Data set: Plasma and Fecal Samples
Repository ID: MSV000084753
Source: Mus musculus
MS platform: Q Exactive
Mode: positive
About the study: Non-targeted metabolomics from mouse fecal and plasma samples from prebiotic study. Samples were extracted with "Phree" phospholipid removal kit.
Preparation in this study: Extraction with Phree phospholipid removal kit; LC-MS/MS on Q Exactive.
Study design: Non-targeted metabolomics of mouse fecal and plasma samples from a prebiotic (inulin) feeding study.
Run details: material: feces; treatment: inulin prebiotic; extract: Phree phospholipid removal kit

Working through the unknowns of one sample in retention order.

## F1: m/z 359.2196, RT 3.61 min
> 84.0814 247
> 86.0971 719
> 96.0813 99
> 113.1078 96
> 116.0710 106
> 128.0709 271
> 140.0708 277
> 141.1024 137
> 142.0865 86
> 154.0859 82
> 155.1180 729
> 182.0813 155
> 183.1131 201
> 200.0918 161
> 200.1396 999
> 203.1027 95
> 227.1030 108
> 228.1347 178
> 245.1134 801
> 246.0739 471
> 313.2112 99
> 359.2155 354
Ion C17H31N2O6+, likely [M+H]+ of C17H30N2O6; structure open. This scan alone may not settle the call.
Assigned peaks: 84.0814 = C5H10N+; 86.0971 = C5H12N+; 96.0813 = C6H10N+; 113.1078 = C6H13N2+; 116.0710 = C5H10NO2+; 128.0709 = C6H10NO2+; 140.0708 = C7H10NO2+; 141.1024 = C7H13N2O+; 142.0865 = C7H12NO2+; 154.0859 = C8H12NO2+; 155.1180 = C8H15N2O+; 182.0813 = C9H12NO3+; 183.1131 = C9H15N2O2+; 200.0918 = C9H14NO4+; 203.1027 = C8H15N2O4+; 227.1030 = C10H15N2O4+; 245.1134 = C10H17N2O5+; 359.2155 = C17H31N2O6+ (precursor)

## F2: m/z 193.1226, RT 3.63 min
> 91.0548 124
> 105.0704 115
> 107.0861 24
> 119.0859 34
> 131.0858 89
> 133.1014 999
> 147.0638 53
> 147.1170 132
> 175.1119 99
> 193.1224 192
Likely Jasmonic acid, CCC=CCC1C(=O)CCC1CC(=O)O (C12H18O3, [M+H-H2O]+).
Ranked candidates for C12H18O3 [M+H-H2O]+: Jasmonic acid, CCC=CCC1C(=O)CCC1CC(=O)O 75%; not listed 25%
Assigned peaks: 91.0548 = C7H7+; 105.0704 = C8H9+ (C4H8O2 lost); 131.0858 = C10H11+ (C2H6O2 lost); 133.1014 = C10H13+ (C2H4O2 lost); 147.1170 = C11H15+ (CH2O2 lost); 175.1119 = C12H15O+ (H2O lost); 193.1224 = C12H17O2+ (precursor)

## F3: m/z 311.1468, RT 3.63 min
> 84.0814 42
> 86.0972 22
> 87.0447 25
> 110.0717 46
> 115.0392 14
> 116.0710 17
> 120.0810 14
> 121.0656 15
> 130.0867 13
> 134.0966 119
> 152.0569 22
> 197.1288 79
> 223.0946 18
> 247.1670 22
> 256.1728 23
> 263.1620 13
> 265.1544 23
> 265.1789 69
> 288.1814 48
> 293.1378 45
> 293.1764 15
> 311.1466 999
Precursor loses H2O to 293.1378. Fragments with one fitting formula: 134.0966 C9H12N+, 130.0867 C6H12NO2+, 121.0656 C8H9O+, 120.0810 C8H10N+, 116.0710 C5H10NO2+, 115.0392 C5H7O3+, 110.0717 C5H8N3+, 87.0447 C4H7O2+, 86.0972 C5H12N+, 84.0814 C5H10N+. Commonly read as 110.0717 (histidine immonium), 86.0972 (leucine or isoleucine immonium), 84.0814 (lysine or pipecolate immonium), though other structures fit.

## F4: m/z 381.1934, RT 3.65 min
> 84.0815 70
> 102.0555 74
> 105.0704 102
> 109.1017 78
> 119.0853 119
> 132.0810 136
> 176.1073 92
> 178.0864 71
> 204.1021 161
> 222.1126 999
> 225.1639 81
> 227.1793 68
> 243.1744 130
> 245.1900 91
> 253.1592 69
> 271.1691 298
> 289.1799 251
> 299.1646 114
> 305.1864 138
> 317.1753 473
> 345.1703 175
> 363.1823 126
Precursor loses H2O to 363.1823. Tentative formulas, best first: C19H30N2O4P+, score 0.58; C21H25N4O3+, score 0.32. If right, neutral C19H29N2O4P, [M+H]+. Under C19H30N2O4P+: assigned ions: 253.1592 C18H21O+, 245.1900 C17H25O+, 243.1744 C17H23O+, 227.1793 C17H23+, 225.1639 C17H21+, 176.1073 C11H14NO+, 132.0810 C9H10N+, 119.0853 C9H11+, 109.1017 C8H13+, 105.0704 C8H9+, 84.0815 C5H10N+.

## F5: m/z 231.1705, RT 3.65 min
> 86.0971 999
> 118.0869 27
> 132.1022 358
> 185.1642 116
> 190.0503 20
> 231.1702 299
Ion C11H23N2O3+, likely [M+H]+ of C11H22N2O3; structure open. Class: Carboxylic acids and derivatives.
Ranked candidates for C11H22N2O3 [M+H]+: Valylleucine, CC(C)CC(NC(=O)C(N)C(C)C)C(=O)O 25%; ValylIsoleucine, CCC(C)C(NC(=O)C(N)C(C)C)C(=O)O 11%; Leucylvaline, CC(C)CC(N)C(=O)NC(C(=O)O)C(C)C 4%; not listed 60%
Assigned peaks: 86.0971 = C5H12N+; 132.1022 = C6H14NO2+ (C5H9NO lost); 231.1702 = C11H23N2O3+ (precursor)

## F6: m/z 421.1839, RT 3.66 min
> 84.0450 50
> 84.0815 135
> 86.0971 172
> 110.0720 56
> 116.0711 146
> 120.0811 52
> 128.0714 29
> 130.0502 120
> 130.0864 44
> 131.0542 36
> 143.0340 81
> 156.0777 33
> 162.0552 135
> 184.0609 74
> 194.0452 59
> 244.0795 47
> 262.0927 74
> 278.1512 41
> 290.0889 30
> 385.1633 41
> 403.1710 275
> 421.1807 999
Precursor loses 2 H2O to 385.1633. Fragments with one fitting formula: 130.0864 C6H12NO2+, 130.0502 C5H8NO3+, 128.0714 C6H10NO2+, 120.0811 C8H10N+, 116.0711 C5H10NO2+, 86.0971 C5H12N+, 84.0815 C5H10N+, 84.0450 C4H6NO+. Commonly read as 120.0811 (phenylalanine immonium), 86.0971 (leucine or isoleucine immonium), 84.0815 (lysine or pipecolate immonium), though other structures fit.

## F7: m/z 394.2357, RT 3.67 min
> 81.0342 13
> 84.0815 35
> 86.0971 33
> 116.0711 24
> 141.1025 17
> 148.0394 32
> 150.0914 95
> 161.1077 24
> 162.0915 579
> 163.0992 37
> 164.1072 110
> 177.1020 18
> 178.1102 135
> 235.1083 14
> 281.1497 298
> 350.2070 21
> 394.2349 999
Best ion formula, uncertain: C20H32N3O5+.
Assigned peaks: 84.0815 = C5H10N+; 86.0971 = C5H12N+; 116.0711 = C5H10NO2+; 148.0394 = C8H6NO2+; 150.0914 = C9H12NO+; 161.1077 = C10H13N2+; 162.0915 = C10H12NO+; 164.1072 = C10H14NO+; 178.1102 = C10H14N2O+•; 281.1497 = C14H21N2O4+; 394.2349 = C20H32N3O5+ (precursor)

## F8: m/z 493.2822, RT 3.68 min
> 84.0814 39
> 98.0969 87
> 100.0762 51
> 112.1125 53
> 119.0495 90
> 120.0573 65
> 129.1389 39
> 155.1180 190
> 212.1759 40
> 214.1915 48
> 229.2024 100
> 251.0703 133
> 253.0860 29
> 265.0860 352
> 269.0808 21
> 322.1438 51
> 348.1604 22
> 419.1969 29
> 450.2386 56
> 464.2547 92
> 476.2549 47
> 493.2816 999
Tentatively O=C1C2c3cc(ccc3OC2c2ccc(O)cc2)C2CC(O)=NCCCN1CCCCNCCCN2 or a related isomer (C28H36N4O4, [M+H]+). Class: 2-arylbenzofuran flavonoids.
Ranked candidates for C28H36N4O4 [M+H]+: O=C1C2c3cc(ccc3OC2c2ccc(O)cc2)C2CC(O)=NCCCN1CCCCNCCCN2 35%; O=C1CC2NCCCNCCCCN(CCCN1)C(=O)C=Cc1ccc(O)c(c1)Oc1ccc2cc1 12%; O=C1CC2NCCCNCCCCN(CCCN1)C(=O)C1c3c(cccc32)OC1c1ccc(O)cc1 11%; O=C1CC2NCCCCNCCCN(CCCN1)C(=O)C1c3cc2ccc3OC1c1ccc(O)cc1 6%; not listed 36%
Assigned peaks: 84.0814 = C5H10N+; 98.0969 = C6H12N+; 100.0762 = C5H10NO+; 112.1125 = C7H14N+; 119.0495 = C8H7O+; 120.0573 = C8H8O+•; 129.1389 = C7H17N2+; 155.1180 = C8H15N2O+; 212.1759 = C11H22N3O+; 214.1915 = C11H24N3O+; 229.2024 = C11H25N4O+; 251.0703 = C16H11O3+; 253.0860 = C16H13O3+; 265.0860 = C17H13O3+; 269.0808 = C16H13O4+; 322.1438 = C20H20NO3+; 348.1604 = C22H22NO3+; 419.1969 = C25H27N2O4+ (C3H10N2 lost); 450.2386 = C26H32N3O4+ (C2H5N lost); 464.2547 = C27H34N3O4+ (CH3N lost); 476.2549 = C28H34N3O4+ (NH3 lost); 493.2816 = C28H37N4O4+ (precursor)

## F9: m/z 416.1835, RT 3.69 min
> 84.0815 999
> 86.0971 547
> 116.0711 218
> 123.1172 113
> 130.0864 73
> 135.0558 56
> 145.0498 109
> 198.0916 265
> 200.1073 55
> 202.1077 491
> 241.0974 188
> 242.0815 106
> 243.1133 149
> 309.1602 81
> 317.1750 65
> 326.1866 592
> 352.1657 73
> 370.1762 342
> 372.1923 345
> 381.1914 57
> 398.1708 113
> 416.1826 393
Best ion formula, uncertain: C21H26N3O6+.
Assigned peaks: 84.0815 = C5H10N+; 86.0971 = C5H12N+; 116.0711 = C5H10NO2+; 123.1172 = C9H15+; 130.0864 = C6H12NO2+; 135.0558 = C7H7N2O+; 145.0498 = C6H9O4+; 198.0916 = C13H12NO+; 200.1073 = C13H14NO+; 202.1077 = C9H16NO4+; 241.0974 = C14H13N2O2+; 242.0815 = C14H12NO3+; 243.1133 = C14H15N2O2+; 309.1602 = C19H21N2O2+; 317.1750 = C19H25O4+ (C2HN3O2 lost); 326.1866 = C19H24N3O2+ (C2H2O4 lost); 352.1657 = C20H22N3O3+ (CH2O2 + H2O lost); 370.1762 = C20H24N3O4+ (CH2O2 lost); 372.1923 = C20H26N3O4+ (CO2 lost); 398.1708 = C21H24N3O5+ (H2O lost); 416.1826 = C21H26N3O6+ (precursor)

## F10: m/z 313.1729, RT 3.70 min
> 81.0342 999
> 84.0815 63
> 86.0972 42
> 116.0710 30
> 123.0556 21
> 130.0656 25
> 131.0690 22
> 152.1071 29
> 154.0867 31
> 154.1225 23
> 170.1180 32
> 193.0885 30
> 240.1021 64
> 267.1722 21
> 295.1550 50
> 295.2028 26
Fragments with one fitting formula: 84.0815 C5H10N+, 81.0342 C5H5O+.

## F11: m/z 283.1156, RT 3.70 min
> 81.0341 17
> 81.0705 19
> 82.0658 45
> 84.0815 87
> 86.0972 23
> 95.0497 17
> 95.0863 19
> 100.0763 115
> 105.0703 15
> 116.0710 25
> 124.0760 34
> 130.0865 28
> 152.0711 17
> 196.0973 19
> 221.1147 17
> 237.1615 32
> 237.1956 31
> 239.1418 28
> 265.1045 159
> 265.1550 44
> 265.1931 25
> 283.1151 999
Precursor loses H2O to 265.1045. Fragments with one fitting formula: 152.0711 C8H10NO2+, 130.0865 C6H12NO2+, 124.0760 C7H10NO+, 116.0710 C5H10NO2+, 105.0703 C8H9+, 100.0763 C5H10NO+, 95.0863 C7H11+, 95.0497 C6H7O+, 86.0972 C5H12N+, 84.0815 C5H10N+, 82.0658 C5H8N+, 81.0705 C6H9+, 81.0341 C5H5O+. Commonly read as 84.0815 (lysine or pipecolate immonium), though other structures fit.

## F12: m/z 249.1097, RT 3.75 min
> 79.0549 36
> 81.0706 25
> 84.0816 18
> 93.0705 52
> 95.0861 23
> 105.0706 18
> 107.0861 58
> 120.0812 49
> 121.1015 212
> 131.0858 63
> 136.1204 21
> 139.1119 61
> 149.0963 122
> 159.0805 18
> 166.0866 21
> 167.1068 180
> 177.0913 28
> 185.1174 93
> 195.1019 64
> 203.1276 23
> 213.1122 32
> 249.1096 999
Fragments with one fitting formula: 149.0963 C10H13O+, 139.1119 C9H15O+, 121.1015 C9H13+, 120.0812 C8H10N+, 107.0861 C8H11+, 105.0706 C8H9+, 95.0861 C7H11+, 93.0705 C7H9+, 84.0816 C5H10N+, 81.0706 C6H9+, 79.0549 C6H7+. Commonly read as 120.0812 (phenylalanine immonium), though other structures fit.

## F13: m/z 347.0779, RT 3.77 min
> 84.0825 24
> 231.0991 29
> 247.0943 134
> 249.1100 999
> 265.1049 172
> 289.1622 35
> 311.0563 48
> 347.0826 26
No confident match or formula.

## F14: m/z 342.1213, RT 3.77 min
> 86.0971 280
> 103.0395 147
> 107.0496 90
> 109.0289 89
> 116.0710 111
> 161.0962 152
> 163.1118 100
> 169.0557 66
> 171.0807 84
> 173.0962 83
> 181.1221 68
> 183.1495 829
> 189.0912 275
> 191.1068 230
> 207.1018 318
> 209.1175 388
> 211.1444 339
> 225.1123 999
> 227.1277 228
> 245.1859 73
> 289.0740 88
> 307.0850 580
Best ion formula, uncertain: C12H24NO8S+. Much of the strong signal is not assigned to this ion.

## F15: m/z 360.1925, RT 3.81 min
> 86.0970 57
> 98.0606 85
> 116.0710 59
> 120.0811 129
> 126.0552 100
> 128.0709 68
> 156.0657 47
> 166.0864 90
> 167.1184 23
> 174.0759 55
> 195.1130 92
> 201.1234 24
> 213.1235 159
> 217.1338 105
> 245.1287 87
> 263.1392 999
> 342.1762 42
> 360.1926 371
[M+H]+ of C19H25N3O4; probably Pro-Pro-Phe, O=C(O)C(Cc1ccccc1)NC(=O)C1CCCN1C(=O)C1CCCN1 or a near isomer.
Ranked candidates for C19H25N3O4 [M+H]+: Pro-Pro-Phe, O=C(O)C(Cc1ccccc1)NC(=O)C1CCCN1C(=O)C1CCCN1 75%; not listed 25%
Assigned peaks: 86.0970 = C5H12N+; 98.0606 = C5H8NO+; 116.0710 = C5H10NO2+; 120.0811 = C8H10N+; 126.0552 = C6H8NO2+; 128.0709 = C6H10NO2+; 156.0657 = C7H10NO3+; 166.0864 = C9H12NO2+; 174.0759 = C7H12NO4+; 195.1130 = C10H15N2O2+; 213.1235 = C10H17N2O3+; 217.1338 = C13H17N2O+; 245.1287 = C14H17N2O2+; 263.1392 = C14H19N2O3+ (C5H7NO lost); 360.1926 = C19H26N3O4+ (precursor)

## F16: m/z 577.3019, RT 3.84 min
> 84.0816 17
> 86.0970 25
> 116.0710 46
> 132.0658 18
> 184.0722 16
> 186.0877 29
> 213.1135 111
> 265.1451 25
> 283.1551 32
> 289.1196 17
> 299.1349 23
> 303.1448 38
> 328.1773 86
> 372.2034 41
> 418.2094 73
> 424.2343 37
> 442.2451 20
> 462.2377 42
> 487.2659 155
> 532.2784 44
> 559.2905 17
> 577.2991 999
Precursor loses H2O to 559.2905. Fragments with one fitting formula: 132.0658 C5H10NO3+, 116.0710 C5H10NO2+, 86.0970 C5H12N+, 84.0816 C5H10N+.

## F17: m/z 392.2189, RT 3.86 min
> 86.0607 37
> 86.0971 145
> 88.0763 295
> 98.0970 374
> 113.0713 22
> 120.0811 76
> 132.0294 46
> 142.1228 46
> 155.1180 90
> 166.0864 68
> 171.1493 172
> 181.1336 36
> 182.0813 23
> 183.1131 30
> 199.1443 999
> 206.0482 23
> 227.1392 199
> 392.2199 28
Best ion formula, uncertain: C20H30N3O5+.
Assigned peaks: 86.0971 = C5H12N+; 88.0763 = C4H10NO+; 98.0970 = C6H12N+; 120.0811 = C8H10N+; 132.0294 = C4H6NO4+; 142.1228 = C8H16NO+; 155.1180 = C8H15N2O+; 166.0864 = C9H12NO2+; 171.1493 = C9H19N2O+; 199.1443 = C10H19N2O2+; 227.1392 = C11H19N2O3+; 392.2199 = C20H30N3O5+ (precursor)

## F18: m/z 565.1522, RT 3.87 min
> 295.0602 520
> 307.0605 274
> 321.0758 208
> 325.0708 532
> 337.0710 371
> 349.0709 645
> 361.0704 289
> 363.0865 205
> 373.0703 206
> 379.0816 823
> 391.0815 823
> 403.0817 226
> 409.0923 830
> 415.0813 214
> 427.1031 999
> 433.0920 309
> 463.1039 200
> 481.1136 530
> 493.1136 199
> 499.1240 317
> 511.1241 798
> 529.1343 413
Unknown.

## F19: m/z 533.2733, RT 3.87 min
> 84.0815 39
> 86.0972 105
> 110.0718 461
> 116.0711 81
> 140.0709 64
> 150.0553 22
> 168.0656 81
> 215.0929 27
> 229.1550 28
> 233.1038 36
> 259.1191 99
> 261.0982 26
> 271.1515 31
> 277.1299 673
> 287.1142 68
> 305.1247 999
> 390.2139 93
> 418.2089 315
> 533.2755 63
Fragments with one fitting formula: 140.0709 C7H10NO2+, 116.0711 C5H10NO2+, 86.0972 C5H12N+.

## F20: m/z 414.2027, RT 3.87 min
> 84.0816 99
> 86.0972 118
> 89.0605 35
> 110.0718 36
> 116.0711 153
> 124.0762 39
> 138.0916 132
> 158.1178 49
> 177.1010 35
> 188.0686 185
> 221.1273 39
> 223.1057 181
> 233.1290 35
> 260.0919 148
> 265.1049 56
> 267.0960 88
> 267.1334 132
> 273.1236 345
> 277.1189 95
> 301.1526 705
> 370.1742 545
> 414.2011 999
Fragments with one fitting formula: 158.1178 C8H16NO2+, 138.0916 C8H12NO+, 124.0762 C7H10NO+, 116.0711 C5H10NO2+, 89.0605 C4H9O2+, 86.0972 C5H12N+, 84.0816 C5H10N+. Commonly read as 86.0972 (leucine or isoleucine immonium), though other structures fit.

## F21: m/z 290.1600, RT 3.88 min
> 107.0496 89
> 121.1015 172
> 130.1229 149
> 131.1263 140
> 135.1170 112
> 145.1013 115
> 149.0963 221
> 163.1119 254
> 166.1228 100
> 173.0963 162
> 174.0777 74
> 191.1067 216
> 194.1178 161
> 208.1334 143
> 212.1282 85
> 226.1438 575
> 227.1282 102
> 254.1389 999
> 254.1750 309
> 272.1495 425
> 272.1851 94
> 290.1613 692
Best ion formula, uncertain: C13H24NO6+. The call may need more than this one scan.
Assigned peaks: 107.0496 = C7H7O+; 121.1015 = C9H13+; 130.1229 = C7H16NO+; 135.1170 = C10H15+; 145.1013 = C11H13+; 149.0963 = C10H13O+; 163.1119 = C11H15O+; 166.1228 = C10H16NO+; 173.0963 = C12H13O+; 191.1067 = C12H15O2+ (CH9NO4 lost); 194.1178 = C11H16NO2+ (C2H8O4 lost); 208.1334 = C12H18NO2+ (CH6O4 lost); 212.1282 = C11H18NO3+ (C2H6O3 lost); 226.1438 = C12H20NO3+ (CH2O2 + H2O lost); 227.1282 = C12H19O4+ (CH5NO2 lost); 254.1389 = C13H20NO4+ (2 H2O lost); 272.1495 = C13H22NO5+ (H2O lost); 290.1613 = C13H24NO6+ (precursor)

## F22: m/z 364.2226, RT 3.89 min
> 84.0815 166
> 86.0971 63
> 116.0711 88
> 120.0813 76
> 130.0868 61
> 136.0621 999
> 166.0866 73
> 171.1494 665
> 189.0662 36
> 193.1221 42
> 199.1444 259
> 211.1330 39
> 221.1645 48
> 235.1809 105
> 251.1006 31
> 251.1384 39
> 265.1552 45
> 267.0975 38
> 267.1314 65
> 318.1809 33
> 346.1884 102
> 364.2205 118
Best ion formula, uncertain: C19H30N3O4+. This ion alone may not settle the call.
Assigned peaks: 84.0815 = C5H10N+; 86.0971 = C5H12N+; 116.0711 = C5H10NO2+; 120.0813 = C8H10N+; 130.0868 = C6H12NO2+; 166.0866 = C9H12NO2+; 171.1494 = C9H19N2O+; 193.1221 = C12H17O2+; 199.1444 = C10H19N2O2+; 221.1645 = C13H21N2O+; 235.1809 = C14H23N2O+; 265.1552 = C14H21N2O3+ (C5H9NO lost); 346.1884 = C19H26N2O4+•; 364.2205 = C19H30N3O4+ (precursor)
